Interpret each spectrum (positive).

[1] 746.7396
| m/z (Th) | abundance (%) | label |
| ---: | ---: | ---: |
| 184.072 | 21 |  |
| 346.350 | 4 |  |
| 360.362 | 19 | C25H46N+ |
| 362.376 | 10 | C25H48N+ |
| 374.372 | 5 |  |
| 467.407 | 4 |  |
| 495.443 | 7 |  |
| 523.483 | 4 |  |
| 605.551 | 39 |  |
| 710.699 | 5 |  |
| 710.719 | 5 | C49H92NO+ (loss of 2 H2O) |
| 728.727 | 100 | C49H94NO2+ (loss of H2O) |
| 744.251 | 6 |  |
| 746.742 | 30 | C49H96NO3+ (precursor) |
ID: Probably Cer 49:2;O2, C49H95NO3, as [M+H]+. (p = 0.71). Elutes at 9.8 min.

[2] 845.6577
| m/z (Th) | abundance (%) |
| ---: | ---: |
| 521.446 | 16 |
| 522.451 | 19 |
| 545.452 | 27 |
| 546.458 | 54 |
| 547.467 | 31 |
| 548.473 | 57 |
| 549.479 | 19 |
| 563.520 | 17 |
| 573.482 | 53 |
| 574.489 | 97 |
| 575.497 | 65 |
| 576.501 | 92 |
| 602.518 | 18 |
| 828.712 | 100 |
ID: Ion formula probably C53H90NaO6+. Another ion of the same compound would help confirm this. Elutes at 9.8 min.

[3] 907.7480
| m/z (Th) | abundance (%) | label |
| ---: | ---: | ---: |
| 577.517 | 30 |  |
| 578.521 | 58 | C39H66N2O+• |
| 591.536 | 22 | C38H71O4+ |
| 592.537 | 35 |  |
| 605.541 | 16 | C41H69N2O+ |
| 606.535 | 46 |  |
| 607.531 | 48 | C38H71O5+ |
| 608.527 | 100 | C37H70NO5+ |
| 620.531 | 27 | C41H68N2O2+• |
| 633.542 | 22 | C40H73O5+ |
| 634.550 | 47 | C40H74O5+• |
| 822.661 | 23 | C52H88NO6+ (loss of C5H11N) |
| 847.628 | 27 |  |
| 890.788 | 24 |  |
ID: Ion formula probably C57H99N2O6+. Another ion of the same compound would help confirm this. (p = 0.79). Elutes at 9.8 min.

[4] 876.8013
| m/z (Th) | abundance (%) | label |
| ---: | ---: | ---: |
| 88.113 | 19 |  |
| 102.128 | 93 |  |
| 477.352 | 11 |  |
| 537.486 | 8 | C34H65O4+ |
| 551.502 | 20 | C35H67O4+ |
| 563.495 | 8 |  |
| 575.497 | 25 |  |
| 577.516 | 90 | C37H69O4+ |
| 589.524 | 7 |  |
| 591.527 | 23 |  |
| 603.500 | 100 |  |
| 841.796 | 6 |  |
| 859.714 | 7 |  |
| 859.789 | 7 |  |
ID: Ion formula probably C55H106NO6+. Class: Glycerolipids. This scan alone may not settle the call. (p = 0.85). Elutes at 9.9 min.

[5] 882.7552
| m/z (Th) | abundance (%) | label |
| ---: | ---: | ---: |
| 535.470 | 7 | C34H63O4+ |
| 537.485 | 11 | C34H65O4+ |
| 545.455 | 3 | C35H61O4+ |
| 547.470 | 7 | C35H63O4+ |
| 559.471 | 6 | C36H63O4+ |
| 561.484 | 8 |  |
| 573.485 | 8 | C37H65O4+ |
| 583.469 | 6 | C38H63O4+ |
| 585.487 | 4 | C38H65O4+ |
| 611.502 | 9 | C40H67O4+ |
| 613.515 | 13 |  |
| 623.495 | 4 |  |
| 865.721 | 13 |  |
| 882.750 | 100 | C56H100NO6+ (precursor) |
ID: Ion formula probably C56H100NO6+. (p = 0.86). Elutes at 10.0 min.

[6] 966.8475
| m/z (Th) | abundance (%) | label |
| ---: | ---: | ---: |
| 88.078 | 1 |  |
| 88.113 | 13 |  |
| 573.482 | 2 |  |
| 575.497 | 2 |  |
| 577.518 | 2 | C37H69O4+ |
| 643.501 | 1 |  |
| 649.581 | 1 |  |
| 649.607 | 1 |  |
| 655.586 | 1 | C40H79O6+ |
| 667.596 | 1 |  |
| 931.844 | 1 |  |
| 949.788 | 2 |  |
| 963.673 | 1 |  |
| 966.836 | 100 |  |
ID: Ion formula probably C62H112NO6+. (p = 0.53). Elutes at 10.2 min.

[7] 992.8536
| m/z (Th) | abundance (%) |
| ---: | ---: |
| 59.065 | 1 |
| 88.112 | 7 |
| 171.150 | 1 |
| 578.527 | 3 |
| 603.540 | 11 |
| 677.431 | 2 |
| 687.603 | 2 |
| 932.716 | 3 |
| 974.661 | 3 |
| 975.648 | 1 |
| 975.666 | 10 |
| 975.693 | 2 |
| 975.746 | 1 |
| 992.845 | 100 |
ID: Ion formula probably C64H112NO6+. The selected precursor is its M+2 isotope peak. Elutes at 10.3 min.

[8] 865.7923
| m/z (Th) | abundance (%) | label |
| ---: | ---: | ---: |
| 564.505 | 18 |  |
| 565.508 | 31 |  |
| 566.512 | 24 | C35H68NO4+ |
| 577.511 | 6 |  |
| 578.517 | 10 | C36H68NO4+ |
| 579.524 | 12 |  |
| 580.526 | 10 |  |
| 591.524 | 11 | C37H69NO4+• |
| 592.529 | 11 | C37H70NO4+ |
| 593.541 | 6 |  |
| 594.543 | 5 | C37H72NO4+ |
| 605.540 | 9 | C38H71NO4+• |
| 606.542 | 9 |  |
| 865.794 | 100 | C53H105N2O6+ (precursor) |
ID: Ion formula probably C53H105N2O6+. Another ion of the same compound would help confirm this. (p = 0.71). Elutes at 10.5 min.

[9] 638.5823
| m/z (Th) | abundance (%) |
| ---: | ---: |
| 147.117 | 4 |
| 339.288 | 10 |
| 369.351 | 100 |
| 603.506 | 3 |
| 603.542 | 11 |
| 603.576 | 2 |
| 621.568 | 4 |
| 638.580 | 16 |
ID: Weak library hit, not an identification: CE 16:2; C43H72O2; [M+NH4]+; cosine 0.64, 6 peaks. Formula: undetermined. Elutes at 10.5 min.

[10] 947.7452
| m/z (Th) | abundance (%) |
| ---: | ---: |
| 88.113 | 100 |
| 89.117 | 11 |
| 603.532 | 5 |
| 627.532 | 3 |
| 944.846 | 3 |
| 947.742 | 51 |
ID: Composition C59H104KO6+; not identified further. Another ion of the same compound would help confirm this. Elutes at 10.5 min.

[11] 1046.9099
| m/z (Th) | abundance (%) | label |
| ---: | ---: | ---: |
| 311.238 | 1 | C22H31O+ |
| 649.513 | 2 |  |
| 663.533 | 1 | C44H71O4+ |
| 683.603 | 1 |  |
| 701.641 | 13 | C46H85O4+ |
| 711.638 | 1 |  |
| 723.630 | 1 | C48H83O4+ |
| 735.630 | 1 | C49H83O4+ |
| 747.612 | 2 | C49H81NO4+• |
| 747.647 | 1 | C47H87O6+ |
| 761.625 | 1 |  |
| 964.838 | 14 | C62H110NO6+ (loss of C6H10) |
| 1029.885 | 5 | C68H117O6+ (loss of NH3) |
| 1046.911 | 100 | C68H120NO6+ (precursor) |
ID: Ion formula probably C68H120NO6+. Class: Glycerolipids. (p = 0.89). Elutes at 11.0 min.

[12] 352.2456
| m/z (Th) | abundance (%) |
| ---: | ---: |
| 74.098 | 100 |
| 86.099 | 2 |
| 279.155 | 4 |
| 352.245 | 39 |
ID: Ion formula probably C20H34NO4+. This scan alone may not settle the call. Elutes at 11.1 min.

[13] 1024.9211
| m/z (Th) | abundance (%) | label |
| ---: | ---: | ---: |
| 615.533 | 1 | C40H71O4+ |
| 627.539 | 1 | C41H71O4+ |
| 641.548 | 8 | C42H73O4+ |
| 655.568 | 2 | C43H75O4+ |
| 673.609 | 5 |  |
| 687.628 | 11 | C45H83O4+ |
| 699.627 | 2 | C46H83O4+ |
| 701.641 | 2 | C46H85O4+ |
| 713.641 | 1 | C47H85O4+ |
| 725.642 | 13 | C48H85O4+ |
| 753.675 | 1 | C50H89O4+ |
| 989.884 | 2 | C66H117O5+ (loss of H2O + NH3) |
| 1007.902 | 12 | C66H119O6+ (loss of NH3) |
| 1024.924 | 100 | C66H122NO6+ (precursor) |
ID: Ion formula probably C66H122NO6+. Elutes at 11.2 min.

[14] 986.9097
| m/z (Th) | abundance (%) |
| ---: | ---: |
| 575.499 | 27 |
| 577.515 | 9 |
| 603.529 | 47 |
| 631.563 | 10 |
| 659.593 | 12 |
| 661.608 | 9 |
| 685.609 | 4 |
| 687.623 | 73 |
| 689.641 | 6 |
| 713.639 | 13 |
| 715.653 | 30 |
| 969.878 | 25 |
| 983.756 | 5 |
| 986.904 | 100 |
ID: Ion formula probably C63H120NO6+. This spectrum alone may not be enough to confirm it. Elutes at 11.3 min.

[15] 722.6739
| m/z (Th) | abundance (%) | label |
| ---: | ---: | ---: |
| 369.351 | 100 | C27H45+ |
| 722.678 | 41 | C49H88NO2+ (precursor) |
ID: A weak lead: CE 22:2, C49H84O2, [M+NH4]+. (p = 0.52). Elutes at 11.3 min.

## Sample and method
Organism: Homo sapiens
Study design: Lipidomics of HuH-7_Lok liver cell lines with stable overexpression or shRNA knockdown of NAFLD-associated genes such as PNPLA3, GCKR, PPP1R3B and TM6SF2. All cells were loaded with oleate-BSA before collection. The design compares modified lines with vector or non-targeting controls.
Treatment: BSA-oleate
Dose: 200 µM oleate for 24 h
Strain: HuH-7_Lok
Genotype: PNPLA3 knockdown (shRNA)
Medium: delipidated serum DMEM
Material: HuH-7_Lok liver cell line cells
Title: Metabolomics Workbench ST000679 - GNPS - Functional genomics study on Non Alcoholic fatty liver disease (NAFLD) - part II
